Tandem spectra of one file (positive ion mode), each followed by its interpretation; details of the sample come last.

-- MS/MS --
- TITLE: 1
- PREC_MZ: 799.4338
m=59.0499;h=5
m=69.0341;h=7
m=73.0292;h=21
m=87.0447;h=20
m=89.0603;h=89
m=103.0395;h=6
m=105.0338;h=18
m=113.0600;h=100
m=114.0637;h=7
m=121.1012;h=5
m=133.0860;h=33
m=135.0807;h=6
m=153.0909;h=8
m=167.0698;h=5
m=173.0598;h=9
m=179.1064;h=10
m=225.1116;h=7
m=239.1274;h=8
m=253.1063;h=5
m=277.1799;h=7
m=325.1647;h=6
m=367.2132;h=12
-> Small ions: 89.0603 C4H9O2+, 87.0447 C4H7O2+, 73.0292 C3H5O2+. No confident formula. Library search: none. Eluted at 9.5 min.

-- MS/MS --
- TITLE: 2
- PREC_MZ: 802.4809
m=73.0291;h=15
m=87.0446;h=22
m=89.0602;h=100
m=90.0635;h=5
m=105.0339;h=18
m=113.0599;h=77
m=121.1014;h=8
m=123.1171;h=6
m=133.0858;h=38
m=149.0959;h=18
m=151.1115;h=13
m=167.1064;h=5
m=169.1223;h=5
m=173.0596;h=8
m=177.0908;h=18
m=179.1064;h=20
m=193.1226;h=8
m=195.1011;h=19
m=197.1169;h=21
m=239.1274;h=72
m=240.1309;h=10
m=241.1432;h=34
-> Small ions: 89.0602 C4H9O2+, 87.0446 C4H7O2+, 73.0291 C3H5O2+. No confident formula. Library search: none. Eluted at 9.5 min.

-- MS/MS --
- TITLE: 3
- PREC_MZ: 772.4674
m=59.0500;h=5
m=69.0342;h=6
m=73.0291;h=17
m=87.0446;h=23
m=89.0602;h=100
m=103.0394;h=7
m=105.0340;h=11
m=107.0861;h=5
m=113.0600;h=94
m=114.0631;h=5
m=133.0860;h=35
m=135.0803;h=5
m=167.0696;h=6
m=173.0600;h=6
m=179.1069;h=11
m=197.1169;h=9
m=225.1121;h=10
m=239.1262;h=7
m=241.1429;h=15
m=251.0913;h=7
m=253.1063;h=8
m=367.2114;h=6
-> Small ions: 103.0394 C4H7O3+, 89.0602 C4H9O2+, 87.0446 C4H7O2+, 73.0291 C3H5O2+, 59.0500 C3H7O+. No confident formula. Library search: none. Eluted at 9.5 min.

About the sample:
Source: Theonella swinhoei
Instrument: Q Exactive
Strain: yellow chemotype
Study: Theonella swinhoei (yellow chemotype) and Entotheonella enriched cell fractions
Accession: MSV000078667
